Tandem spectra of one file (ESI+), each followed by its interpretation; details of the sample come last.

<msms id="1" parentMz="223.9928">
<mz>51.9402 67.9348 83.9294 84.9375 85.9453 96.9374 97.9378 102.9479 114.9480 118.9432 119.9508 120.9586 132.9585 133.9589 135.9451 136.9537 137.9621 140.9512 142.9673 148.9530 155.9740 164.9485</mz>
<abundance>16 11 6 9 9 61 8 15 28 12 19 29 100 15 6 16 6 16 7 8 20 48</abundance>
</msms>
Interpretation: Likely inorganic or metal-containing ion. Observed at 911 s.

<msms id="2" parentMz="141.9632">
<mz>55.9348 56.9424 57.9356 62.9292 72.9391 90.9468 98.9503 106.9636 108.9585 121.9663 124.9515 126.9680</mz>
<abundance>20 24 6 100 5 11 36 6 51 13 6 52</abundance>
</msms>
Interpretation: Likely inorganic or metal-containing ion. Observed at 851 s.

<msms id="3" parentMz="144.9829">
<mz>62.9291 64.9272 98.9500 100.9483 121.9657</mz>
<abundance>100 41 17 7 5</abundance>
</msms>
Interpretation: Likely inorganic or metal-containing ion. Observed at 914 s.

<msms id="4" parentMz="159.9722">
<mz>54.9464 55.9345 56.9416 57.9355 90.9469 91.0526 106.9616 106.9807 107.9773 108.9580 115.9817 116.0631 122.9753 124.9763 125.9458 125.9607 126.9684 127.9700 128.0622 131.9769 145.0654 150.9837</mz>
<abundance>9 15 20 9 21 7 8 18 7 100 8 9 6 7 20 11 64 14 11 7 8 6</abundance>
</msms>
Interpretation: Likely inorganic or metal-containing ion. Observed at 898 s.

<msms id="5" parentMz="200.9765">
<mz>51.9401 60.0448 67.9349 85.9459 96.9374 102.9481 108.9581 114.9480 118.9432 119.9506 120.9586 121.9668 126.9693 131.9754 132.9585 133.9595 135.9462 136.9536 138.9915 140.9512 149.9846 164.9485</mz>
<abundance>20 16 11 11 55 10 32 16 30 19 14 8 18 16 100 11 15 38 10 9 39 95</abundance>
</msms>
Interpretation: Likely inorganic or metal-containing ion. Observed at 916 s.

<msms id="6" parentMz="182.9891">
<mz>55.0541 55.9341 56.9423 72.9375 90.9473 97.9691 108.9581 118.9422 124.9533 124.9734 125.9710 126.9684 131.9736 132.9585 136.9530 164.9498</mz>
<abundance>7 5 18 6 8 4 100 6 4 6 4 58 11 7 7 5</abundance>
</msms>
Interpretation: Likely inorganic or metal-containing ion. Observed at 901 s.

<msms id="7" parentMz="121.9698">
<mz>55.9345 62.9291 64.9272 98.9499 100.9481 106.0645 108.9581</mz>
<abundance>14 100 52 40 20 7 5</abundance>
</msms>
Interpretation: Likely inorganic or metal-containing ion. Observed at 905 s.

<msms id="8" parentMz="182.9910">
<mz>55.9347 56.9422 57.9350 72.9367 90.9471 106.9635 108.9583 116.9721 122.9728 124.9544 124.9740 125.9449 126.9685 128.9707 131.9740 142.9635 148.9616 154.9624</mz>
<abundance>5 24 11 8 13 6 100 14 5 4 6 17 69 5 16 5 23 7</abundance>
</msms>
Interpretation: Likely inorganic or metal-containing ion. Observed at 879 s.

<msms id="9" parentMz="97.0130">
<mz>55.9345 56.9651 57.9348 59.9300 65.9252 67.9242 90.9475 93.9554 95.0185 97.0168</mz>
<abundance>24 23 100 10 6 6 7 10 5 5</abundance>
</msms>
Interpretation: Likely inorganic or metal-containing ion. Observed at 931 s.

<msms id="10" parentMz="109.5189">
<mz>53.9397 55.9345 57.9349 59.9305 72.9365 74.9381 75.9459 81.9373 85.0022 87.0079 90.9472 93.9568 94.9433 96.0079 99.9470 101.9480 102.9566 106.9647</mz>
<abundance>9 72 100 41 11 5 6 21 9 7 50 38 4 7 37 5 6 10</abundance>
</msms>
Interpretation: Likely inorganic or metal-containing ion. Observed at 858 s.

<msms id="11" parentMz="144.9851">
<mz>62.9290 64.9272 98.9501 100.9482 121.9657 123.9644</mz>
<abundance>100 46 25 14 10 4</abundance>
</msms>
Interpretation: Likely inorganic or metal-containing ion. Observed at 899 s.

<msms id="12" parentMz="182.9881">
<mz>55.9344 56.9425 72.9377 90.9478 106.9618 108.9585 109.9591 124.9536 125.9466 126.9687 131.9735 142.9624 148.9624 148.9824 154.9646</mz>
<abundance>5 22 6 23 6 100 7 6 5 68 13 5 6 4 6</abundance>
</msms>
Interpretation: Likely inorganic or metal-containing ion. Observed at 834 s.

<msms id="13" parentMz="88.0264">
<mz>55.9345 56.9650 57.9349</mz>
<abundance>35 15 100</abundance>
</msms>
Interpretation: Likely inorganic or metal-containing ion. Observed at 928 s.

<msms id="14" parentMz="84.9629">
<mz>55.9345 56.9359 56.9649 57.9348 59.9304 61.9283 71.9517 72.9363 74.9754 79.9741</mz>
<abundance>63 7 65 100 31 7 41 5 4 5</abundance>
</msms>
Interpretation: Likely inorganic or metal-containing ion. Observed at 930 s.

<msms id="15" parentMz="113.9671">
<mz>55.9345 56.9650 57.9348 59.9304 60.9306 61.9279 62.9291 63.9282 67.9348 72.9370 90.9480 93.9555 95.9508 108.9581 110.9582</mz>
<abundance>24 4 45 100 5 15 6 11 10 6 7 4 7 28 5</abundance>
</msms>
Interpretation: Likely inorganic or metal-containing ion. Observed at 934 s.

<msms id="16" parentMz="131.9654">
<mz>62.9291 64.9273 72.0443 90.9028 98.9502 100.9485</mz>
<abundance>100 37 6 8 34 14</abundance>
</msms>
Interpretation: Likely inorganic or metal-containing ion. Observed at 906 s.

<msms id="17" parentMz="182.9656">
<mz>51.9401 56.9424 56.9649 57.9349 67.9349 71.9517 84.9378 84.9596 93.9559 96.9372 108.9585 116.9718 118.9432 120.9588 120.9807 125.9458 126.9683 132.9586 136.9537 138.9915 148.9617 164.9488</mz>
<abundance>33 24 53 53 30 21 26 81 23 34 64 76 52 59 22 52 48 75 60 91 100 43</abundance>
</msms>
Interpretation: Likely inorganic or metal-containing ion. Observed at 919 s.

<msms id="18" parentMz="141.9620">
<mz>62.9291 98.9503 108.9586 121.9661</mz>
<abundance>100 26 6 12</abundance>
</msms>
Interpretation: Likely inorganic or metal-containing ion. Observed at 900 s.

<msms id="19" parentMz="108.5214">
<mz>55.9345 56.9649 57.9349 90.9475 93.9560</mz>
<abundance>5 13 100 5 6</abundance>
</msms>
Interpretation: Likely inorganic or metal-containing ion. Observed at 923 s.

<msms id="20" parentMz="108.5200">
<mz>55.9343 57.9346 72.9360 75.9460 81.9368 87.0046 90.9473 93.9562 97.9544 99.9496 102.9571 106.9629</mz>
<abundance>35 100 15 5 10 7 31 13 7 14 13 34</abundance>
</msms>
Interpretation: Likely inorganic or metal-containing ion. Observed at 865 s.

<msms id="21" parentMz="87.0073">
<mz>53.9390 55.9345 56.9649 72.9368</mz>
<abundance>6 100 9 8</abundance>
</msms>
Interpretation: Likely inorganic or metal-containing ion. Observed at 939 s.

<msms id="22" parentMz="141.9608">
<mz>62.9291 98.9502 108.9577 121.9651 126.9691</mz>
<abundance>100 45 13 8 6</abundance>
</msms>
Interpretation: Likely inorganic or metal-containing ion. Observed at 797 s.

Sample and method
Species: Psiadia dentata
Study design: Leaves of the endemic Reunion Island plant Psiadia dentata were extracted with ethyl acetate and fractionated into isohexane and methanolic fractions. Fractions were profiled by UHPLC-QTOF MS/MS for molecular networking and dereplication of flavonoids, coumarins and diterpenoids.
Sample metadata: material: leaves; method: MS/MS collision energy 40 eV, positive mode
Project: LC-MS/MS analysis of Psiadia dentata from Reunion Island
Keywords: Psiadia, dentata, Reunion
